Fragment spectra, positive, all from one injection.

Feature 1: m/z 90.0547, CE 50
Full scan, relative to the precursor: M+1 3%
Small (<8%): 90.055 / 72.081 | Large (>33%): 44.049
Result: [M+H]+ of C3H7NO2; best candidate, uncertain: Alanine, CC(N)C(=O)O. Likely class: Carboxylic acids and derivatives. Eluted at 1057 s.
Ranked candidates for C3H7NO2 [M+H]+: Alanine, CC(N)C(=O)O 0.51; Sarcosine, CNCC(=O)O 0.13; other 0.36
Annotated peaks: 90.055 C3H8NO2+ precursor; 44.049 C2H6N+ (loss of CH2O2)

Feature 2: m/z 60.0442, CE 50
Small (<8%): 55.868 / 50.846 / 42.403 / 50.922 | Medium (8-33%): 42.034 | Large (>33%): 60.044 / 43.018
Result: Ion formula C2H6NO+; adduct and structure open. Eluted at 1056 s.
Annotated peaks: 60.044 C2H6NO+ precursor; 43.018 C2H3O+ (loss of NH3); 42.034 C2H4N+ (loss of H2O)

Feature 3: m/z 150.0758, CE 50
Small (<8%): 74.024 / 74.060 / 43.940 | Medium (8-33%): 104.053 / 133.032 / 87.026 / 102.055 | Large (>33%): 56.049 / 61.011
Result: Ion C5H12NO4+, likely [M+H]+ of C5H11NO4; structure open. Much of the strong signal is not assigned to this ion. The spectrum may be mixed. Eluted at 1057 s.

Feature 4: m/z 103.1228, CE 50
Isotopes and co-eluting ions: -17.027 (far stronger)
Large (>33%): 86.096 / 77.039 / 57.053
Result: Ion C5H15N2+, likely [M+H]+ of C5H14N2; structure open. Eluted at 1056 s.

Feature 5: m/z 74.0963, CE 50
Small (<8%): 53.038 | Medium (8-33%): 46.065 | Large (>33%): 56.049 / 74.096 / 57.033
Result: Ion formula probably C4H12N+. The spectrum may be mixed. Eluted at 1058 s.

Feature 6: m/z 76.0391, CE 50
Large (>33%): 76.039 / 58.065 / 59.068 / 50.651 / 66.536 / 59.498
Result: Ion formula probably C2H6NO2+. Much of the strong signal is not assigned to this ion. Eluted at 1059 s.

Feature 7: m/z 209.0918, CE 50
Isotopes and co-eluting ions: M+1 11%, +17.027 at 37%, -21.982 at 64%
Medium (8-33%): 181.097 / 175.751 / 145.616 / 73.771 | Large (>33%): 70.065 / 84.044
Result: Ion formula C10H13N2O3+; adduct and structure open. Likely class: Carboxylic acids and derivatives. Eluted at 1059 s.
Ranked candidates: 1,7-diazatricyclo[7.3.0.03,7]dodecane-2,6,8-trione, O=C1C2CCC(=O)N2C(=O)C2CCCN12 as [M+H]+ 0.21; Cyclo(Pro-Glu), O=C(O)CCC1NC(=O)C2CCCN2C1=O as [M+H-H2O]+ 0.10; PyroGlu-Pro, O=C1CCC(C(=O)N2CCCC2C(=O)O)N1 as [M+H-H2O]+ 0.06; other 0.63
Annotated peaks: 181.097 C9H13N2O2+ (loss of CO); 84.044 C4H6NO+ (loss of C6H7NO2); 70.065 C4H8N+ (loss of C6H5NO3)

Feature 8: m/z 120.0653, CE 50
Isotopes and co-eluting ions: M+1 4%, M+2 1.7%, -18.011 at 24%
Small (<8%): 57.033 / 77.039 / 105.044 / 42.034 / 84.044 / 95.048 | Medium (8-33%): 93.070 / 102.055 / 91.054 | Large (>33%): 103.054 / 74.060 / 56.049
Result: Ion formula C4H10NO3+; adduct and structure open. Likely class: Carboxylic acids and derivatives. Eluted at 1059 s.
Annotated peaks: 102.055 C4H8NO2+ (loss of H2O); 74.060 C3H8NO+ (loss of CH2O2); 57.033 C3H5O+ (loss of CH5NO2); 56.049 C3H6N+ (loss of CH2O2 + H2O)

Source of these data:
Sample origin: Escherichia coli
Acquired on: Thermo Orbitrap Exploris 240
Time: 0 h
Material: culture supernatant
Dose: 4x MIC
Strain: clinical isolate
Study: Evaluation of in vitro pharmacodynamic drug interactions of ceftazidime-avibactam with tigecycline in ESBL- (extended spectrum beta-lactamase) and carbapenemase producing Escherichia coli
